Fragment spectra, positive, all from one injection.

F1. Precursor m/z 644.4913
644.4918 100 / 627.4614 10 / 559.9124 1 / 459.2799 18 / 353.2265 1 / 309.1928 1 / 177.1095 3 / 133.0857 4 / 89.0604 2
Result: [M+NH4]+ of C32H66O11; a weak lead is CCCCCCCCCCCCOCCOCCOCCOCCOCCOCCOCCOCCOCCOCCO or something close to it. Class: Organooxygen compounds. (p = 0.50). Elutes at 0.2 min.
Candidates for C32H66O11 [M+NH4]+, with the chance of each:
  CCCCCCCCCCCCOCCOCCOCCOCCOCCOCCOCCOCCOCCOCCO (0.19)
  CCCCCCCCCCC(C)OCCOCCOCCOCCOCCOCCOCCOCCOCCOCCO (in silico) (0.03)
  none of these (0.78)

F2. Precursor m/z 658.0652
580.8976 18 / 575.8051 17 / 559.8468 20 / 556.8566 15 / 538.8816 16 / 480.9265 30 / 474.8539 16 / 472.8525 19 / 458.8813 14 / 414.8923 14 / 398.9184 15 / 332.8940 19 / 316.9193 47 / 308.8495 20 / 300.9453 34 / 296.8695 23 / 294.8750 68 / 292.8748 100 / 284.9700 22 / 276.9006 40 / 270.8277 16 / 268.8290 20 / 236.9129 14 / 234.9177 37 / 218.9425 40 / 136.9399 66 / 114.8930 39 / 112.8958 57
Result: Reads as inorganic or metal-containing ion. (p = 0.80). Elutes at 0.4 min.

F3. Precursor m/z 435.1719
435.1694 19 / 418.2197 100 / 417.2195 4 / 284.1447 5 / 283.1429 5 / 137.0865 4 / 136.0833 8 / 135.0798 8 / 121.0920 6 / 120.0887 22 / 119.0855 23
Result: Tentative composition C19H33O7P2+. Much of the strong signal is not assigned to this ion. Elutes at 0.7 min.

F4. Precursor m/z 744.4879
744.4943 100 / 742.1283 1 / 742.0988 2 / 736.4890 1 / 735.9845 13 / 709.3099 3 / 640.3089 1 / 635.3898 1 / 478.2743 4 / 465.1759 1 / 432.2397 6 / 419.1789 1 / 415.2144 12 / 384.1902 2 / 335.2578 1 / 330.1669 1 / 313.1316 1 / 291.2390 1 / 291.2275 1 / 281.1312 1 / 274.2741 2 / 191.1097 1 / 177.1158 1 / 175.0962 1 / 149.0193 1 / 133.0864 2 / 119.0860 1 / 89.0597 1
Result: By mass alone: 119.0860 C9H11+, 89.0597 C4H9O2+. Elutes at 1.1 min.

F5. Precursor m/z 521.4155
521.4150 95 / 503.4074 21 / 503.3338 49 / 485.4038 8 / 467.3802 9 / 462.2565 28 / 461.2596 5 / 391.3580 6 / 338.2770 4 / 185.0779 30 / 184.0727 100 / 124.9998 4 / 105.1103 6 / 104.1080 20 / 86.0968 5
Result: Precursor loses H2O to 503.4074. By mass alone: 104.1080 C5H14NO+, 86.0968 C5H12N+. Elutes at 1.5 min.

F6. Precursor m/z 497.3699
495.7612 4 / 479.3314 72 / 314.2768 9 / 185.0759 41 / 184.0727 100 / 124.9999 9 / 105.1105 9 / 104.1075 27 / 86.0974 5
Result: By mass alone: 104.1075 C5H14NO+, 86.0974 C5H12N+. Elutes at 1.6 min.

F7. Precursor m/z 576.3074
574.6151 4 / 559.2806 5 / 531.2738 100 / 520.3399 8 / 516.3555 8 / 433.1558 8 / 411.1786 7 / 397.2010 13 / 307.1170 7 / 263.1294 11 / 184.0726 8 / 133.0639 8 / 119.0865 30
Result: Formula candidates: C30H46N3O6S+, score 0.10. By mass alone: 119.0865 C9H11+. Elutes at 1.9 min.

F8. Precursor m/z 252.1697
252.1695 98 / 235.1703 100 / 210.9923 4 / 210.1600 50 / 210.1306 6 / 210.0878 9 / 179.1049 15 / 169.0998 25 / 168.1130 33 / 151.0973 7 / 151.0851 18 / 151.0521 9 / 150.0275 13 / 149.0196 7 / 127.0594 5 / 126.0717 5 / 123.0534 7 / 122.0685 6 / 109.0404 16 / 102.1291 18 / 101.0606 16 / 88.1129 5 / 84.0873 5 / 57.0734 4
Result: Precursor loses C2H2O to 210.1600. By mass alone: 101.0606 C5H9O2+, 88.1129 C5H14N+. Elutes at 2.9 min.

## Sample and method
Source: Homo sapiens
Study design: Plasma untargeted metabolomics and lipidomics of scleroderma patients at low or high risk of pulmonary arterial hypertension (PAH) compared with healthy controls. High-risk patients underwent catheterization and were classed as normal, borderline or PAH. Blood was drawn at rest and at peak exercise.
Sample: method: reversed-phase LC-MS, positive mode, QTOF; treatment: rest; clinical group: scleroderma, high risk, borderline pulmonary pressures; material: plasma
Study: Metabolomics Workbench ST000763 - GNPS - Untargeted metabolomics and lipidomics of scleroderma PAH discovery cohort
